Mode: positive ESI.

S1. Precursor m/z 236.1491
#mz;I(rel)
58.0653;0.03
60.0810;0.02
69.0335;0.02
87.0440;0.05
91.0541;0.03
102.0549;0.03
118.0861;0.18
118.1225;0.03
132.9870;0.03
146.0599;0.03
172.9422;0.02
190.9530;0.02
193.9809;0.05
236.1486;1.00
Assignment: Tentative composition C10H22NO5+. This scan alone may not settle the call. tR 0.4 min.
Annotated peaks: 58.0653 C3H8N+; 60.0810 C3H10N+; 69.0335 C4H5O+; 87.0440 C4H7O2+; 91.0541 C7H7+; 102.0549 C4H8NO2+; 118.0861 C5H12NO2+; 118.1225 C6H16NO+; 236.1486 precursor

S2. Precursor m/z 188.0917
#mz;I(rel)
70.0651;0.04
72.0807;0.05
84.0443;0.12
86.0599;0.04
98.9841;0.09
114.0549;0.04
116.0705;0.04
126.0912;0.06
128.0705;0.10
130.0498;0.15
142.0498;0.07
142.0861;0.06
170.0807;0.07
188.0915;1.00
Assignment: Likely formula C8H13NO4 ([M+H]+, ion C8H14NO4+). tR 0.4 min.
Annotated peaks: 70.0651 C4H8N+; 72.0807 C4H10N+; 84.0443 C4H6NO+; 86.0599 C4H8NO+; 114.0549 C5H8NO2+ (loss of C3H6O2); 116.0705 C5H10NO2+ (loss of C3H4O2); 126.0912 C7H12NO+ (loss of CH2O3); 128.0705 C6H10NO2+ (loss of C2H4O2); 130.0498 C5H8NO3+ (loss of C3H6O); 142.0498 C6H8NO3+ (loss of C2H6O); 142.0861 C7H12NO2+ (loss of CH2O2); 170.0807 C8H12NO3+ (loss of H2O); 188.0915 precursor

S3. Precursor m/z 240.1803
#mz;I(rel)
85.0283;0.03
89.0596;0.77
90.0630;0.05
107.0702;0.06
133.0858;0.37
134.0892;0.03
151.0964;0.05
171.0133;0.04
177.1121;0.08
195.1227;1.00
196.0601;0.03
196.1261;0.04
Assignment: [M+NH4]+ of C10H22O5, probably 3,6,9,12-Tetraoxatetradecan-1-ol, CCOCCOCCOCCOCCO. Class: Organooxygen compounds. tR 0.4 min.
Structure candidates for C10H22O5 [M+NH4]+, most likely first: 72% 3,6,9,12-Tetraoxatetradecan-1-ol, CCOCCOCCOCCOCCO; 28% other
Annotated peaks: 89.0596 C4H9O2+; 107.0702 C4H11O3+ (*OCCOCCO); 151.0964 C6H15O4+ (*OCCOCCOCCO); 177.1121 C8H17O4+ (loss of C2H9NO); 195.1227 C8H19O5+ (loss of C2H7N)

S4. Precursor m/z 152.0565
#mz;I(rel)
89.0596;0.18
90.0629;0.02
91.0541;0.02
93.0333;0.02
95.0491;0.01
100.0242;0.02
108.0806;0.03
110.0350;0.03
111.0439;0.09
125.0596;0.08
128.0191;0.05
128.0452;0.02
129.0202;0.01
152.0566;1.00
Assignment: Tentative composition C5H6N5O+. This scan alone may not settle the call. tR 0.4 min.

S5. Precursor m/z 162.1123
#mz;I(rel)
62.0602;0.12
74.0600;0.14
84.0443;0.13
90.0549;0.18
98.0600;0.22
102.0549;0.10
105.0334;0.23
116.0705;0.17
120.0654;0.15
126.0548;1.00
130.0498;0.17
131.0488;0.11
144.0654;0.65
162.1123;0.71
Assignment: Tentative composition C7H16NO3+. tR 0.4 min.

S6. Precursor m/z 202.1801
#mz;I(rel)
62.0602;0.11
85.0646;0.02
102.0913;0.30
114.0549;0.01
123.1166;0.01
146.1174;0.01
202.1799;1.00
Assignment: [M+H]+ of C11H23NO2, probably 4-Hydroxy-1-(2-hydroxyethyl)-2,2,6,6-tetramethylpiperidine, CC1(C)CC(O)CC(C)(C)N1CCO. Class: Piperidines. tR 0.4 min.
Structure candidates for C11H23NO2 [M+H]+, most likely first: 78% 4-Hydroxy-1-(2-hydroxyethyl)-2,2,6,6-tetramethylpiperidine, CC1(C)CC(O)CC(C)(C)N1CCO; 4% 1-(2-hydroxyethyl)-2,2,5,6-tetramethylpiperidin-4-ol, CC1C(O)CC(C)(C)N(CCO)C1C; 4% 1-(2-hydroxyethyl)-2,2,5,5-tetramethylpiperidin-4-ol, CC1(C)CN(CCO)C(C)(C)CC1O; 14% other
Annotated peaks: 62.0602 C2H8NO+; 85.0646 C5H9O+; 102.0913 C5H12NO+; 123.1166 C9H15+ (loss of C2H9NO2); 146.1174 C7H16NO2+ (loss of C4H8); 202.1799 precursor

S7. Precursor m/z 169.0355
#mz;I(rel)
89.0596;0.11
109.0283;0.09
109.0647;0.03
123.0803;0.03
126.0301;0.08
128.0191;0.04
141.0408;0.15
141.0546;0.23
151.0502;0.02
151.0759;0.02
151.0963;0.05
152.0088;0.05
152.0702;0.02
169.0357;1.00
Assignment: Likely formula C5H4N4O3 ([M+H]+, ion C5H5N4O3+). tR 0.4 min.

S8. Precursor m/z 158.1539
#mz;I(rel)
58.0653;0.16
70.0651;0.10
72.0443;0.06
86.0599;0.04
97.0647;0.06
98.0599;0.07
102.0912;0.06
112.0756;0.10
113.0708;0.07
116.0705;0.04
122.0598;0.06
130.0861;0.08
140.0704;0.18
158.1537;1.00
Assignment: Tentative composition C9H20NO+. tR 0.4 min.

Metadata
Source given for the study: built environment
MS platform: Q Exactive
This injection: setting: research building; surface location: floor_by_exit; method: C18 positive ESI Q Exactive Plus; extract: 50% ethanol; material: linoleum surface swab
Data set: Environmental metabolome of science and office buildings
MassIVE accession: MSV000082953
